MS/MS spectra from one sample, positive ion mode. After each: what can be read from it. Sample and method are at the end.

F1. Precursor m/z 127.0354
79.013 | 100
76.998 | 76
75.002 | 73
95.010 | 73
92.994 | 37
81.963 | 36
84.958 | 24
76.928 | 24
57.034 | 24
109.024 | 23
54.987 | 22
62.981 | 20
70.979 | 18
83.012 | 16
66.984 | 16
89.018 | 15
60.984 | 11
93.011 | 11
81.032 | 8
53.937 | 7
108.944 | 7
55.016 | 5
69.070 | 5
Probably not a sample metabolite as such: magnesium adduct ion, MgC3H7N2O2+. Estimated probability 0.71. It comes off at 8.4 min.

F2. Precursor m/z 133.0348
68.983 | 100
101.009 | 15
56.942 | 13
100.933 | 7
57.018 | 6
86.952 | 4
Probably not a sample metabolite as such: magnesium adduct ion, MgC3H9O4+. Estimated probability 0.74. It comes off at 8.4 min.

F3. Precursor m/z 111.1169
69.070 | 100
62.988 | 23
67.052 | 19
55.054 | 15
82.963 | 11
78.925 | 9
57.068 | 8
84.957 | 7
Losses from the precursor: C3H6 to 69.070, C4H8 to 55.054. Likely formula C8H16O ([M+H-H2O]+, ion C8H15+). A better scan would help confirm this. Estimated probability 0.85. It comes off at 8.5 min.
Candidates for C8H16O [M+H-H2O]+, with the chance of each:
Octanal, CCCCCCCC=O, p=0.20
1-Octen-3-ol, C=CC(O)CCCCC, p=0.10
2-Octanone, CCCCCCC(C)=O, p=0.05
not listed, p=0.65

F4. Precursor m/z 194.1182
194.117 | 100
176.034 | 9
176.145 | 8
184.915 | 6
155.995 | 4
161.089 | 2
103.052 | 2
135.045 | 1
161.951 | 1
Ion formula probably C11H16NO2+. It comes off at 8.5 min.

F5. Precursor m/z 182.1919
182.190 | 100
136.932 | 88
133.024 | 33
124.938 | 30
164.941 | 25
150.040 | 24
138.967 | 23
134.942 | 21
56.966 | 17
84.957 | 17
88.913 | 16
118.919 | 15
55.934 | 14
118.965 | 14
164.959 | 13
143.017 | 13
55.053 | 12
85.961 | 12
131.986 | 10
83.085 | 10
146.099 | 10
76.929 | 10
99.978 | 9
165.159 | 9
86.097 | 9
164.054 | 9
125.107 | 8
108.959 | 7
Ion formula probably C12H24N+. A better scan would help confirm this. Much of the strong signal is not assigned to this ion. It comes off at 8.5 min.

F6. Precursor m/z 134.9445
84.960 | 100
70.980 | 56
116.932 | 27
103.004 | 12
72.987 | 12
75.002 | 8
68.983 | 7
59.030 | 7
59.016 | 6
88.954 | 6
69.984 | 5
Likely inorganic or metal-containing ion. Estimated probability 0.80. It comes off at 8.5 min.

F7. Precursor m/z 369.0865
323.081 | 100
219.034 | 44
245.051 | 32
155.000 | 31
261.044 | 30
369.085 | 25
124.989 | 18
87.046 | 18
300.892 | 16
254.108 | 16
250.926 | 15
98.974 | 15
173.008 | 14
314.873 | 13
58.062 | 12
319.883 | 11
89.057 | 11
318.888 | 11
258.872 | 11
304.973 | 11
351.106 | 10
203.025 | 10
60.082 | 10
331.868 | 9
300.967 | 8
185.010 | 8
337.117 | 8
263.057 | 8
Losses from the precursor: CH2O2 to 323.081. Candidate ion formulas, none certain: C13H21O10S+ (score 0.14, explains 42%). It comes off at 8.5 min.

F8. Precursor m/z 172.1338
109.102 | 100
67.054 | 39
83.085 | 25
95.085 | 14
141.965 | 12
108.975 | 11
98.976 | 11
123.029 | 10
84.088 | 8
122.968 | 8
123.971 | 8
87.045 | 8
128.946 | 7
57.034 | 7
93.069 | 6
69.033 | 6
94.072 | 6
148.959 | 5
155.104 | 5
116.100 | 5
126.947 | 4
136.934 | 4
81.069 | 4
The ion is C9H18NO2+. A better scan would help confirm this. Estimated probability 0.98. It comes off at 8.6 min.

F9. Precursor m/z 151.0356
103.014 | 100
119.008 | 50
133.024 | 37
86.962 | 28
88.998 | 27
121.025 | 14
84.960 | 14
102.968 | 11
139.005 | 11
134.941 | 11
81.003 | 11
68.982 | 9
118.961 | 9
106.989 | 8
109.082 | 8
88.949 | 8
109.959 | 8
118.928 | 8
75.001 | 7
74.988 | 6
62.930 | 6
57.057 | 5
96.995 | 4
Losses from the precursor: H2O to 133.024, CH2O to 121.025. It comes off at 8.6 min.

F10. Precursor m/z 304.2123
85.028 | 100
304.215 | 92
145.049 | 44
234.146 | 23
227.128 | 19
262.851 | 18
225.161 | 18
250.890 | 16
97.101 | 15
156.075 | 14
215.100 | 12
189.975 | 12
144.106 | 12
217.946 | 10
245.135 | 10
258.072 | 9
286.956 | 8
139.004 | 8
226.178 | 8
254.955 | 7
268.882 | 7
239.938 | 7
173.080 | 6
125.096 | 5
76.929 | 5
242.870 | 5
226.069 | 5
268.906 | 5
No annotation. It comes off at 8.6 min.

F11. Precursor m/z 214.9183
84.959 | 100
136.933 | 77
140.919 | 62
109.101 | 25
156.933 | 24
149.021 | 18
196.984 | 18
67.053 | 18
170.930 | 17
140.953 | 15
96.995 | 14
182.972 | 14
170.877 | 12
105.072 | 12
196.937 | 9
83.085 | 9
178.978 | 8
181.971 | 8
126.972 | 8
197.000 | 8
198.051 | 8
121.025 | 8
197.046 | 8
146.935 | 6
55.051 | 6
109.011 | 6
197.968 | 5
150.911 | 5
Likely inorganic or metal-containing ion. Estimated probability 0.65. It comes off at 8.7 min.

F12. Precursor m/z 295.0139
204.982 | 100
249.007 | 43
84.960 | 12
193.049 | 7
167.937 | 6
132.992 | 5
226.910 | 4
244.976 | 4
Likely inorganic or metal-containing ion. Estimated probability 0.80. It comes off at 8.7 min.

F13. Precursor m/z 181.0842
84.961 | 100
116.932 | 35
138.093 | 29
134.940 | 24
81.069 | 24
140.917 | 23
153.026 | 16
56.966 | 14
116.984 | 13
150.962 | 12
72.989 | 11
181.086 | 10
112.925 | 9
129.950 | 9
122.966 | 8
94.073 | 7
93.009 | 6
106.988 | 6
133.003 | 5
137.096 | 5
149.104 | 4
Ion formula probably C8H14NaO3+. Another ion of the same compound would help confirm this. Much of the strong signal is not assigned to this ion. It comes off at 8.7 min.

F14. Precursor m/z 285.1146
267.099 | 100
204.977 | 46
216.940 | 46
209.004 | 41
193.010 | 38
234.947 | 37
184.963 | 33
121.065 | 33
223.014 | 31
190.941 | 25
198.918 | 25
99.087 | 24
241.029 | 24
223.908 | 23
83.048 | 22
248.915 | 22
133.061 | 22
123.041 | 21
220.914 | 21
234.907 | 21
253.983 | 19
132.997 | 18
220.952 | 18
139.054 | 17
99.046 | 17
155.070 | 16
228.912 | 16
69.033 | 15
No annotation. It comes off at 8.7 min.

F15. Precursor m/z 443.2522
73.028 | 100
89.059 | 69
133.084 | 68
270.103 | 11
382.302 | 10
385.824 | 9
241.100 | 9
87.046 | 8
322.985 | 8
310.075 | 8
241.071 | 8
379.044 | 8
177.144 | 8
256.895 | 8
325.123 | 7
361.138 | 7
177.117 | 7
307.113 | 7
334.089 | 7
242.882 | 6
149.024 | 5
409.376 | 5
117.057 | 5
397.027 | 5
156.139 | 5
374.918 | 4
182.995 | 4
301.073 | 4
Ion formula probably C19H39O11+. Another ion of the same compound would help confirm this. It comes off at 8.7 min.

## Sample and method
Sample origin: Mus musculus
Mass spectrometer: 6545 Q-TOF LC/MS
Extract: chloroform-methanol-water (1:3:1)
Treatment: ARDS, sham treatment
Health: ARDS
Latitude and longitude as deposited: 40.00 N, 83.02 W
Material: bronchoalveolar lavage fluid
Data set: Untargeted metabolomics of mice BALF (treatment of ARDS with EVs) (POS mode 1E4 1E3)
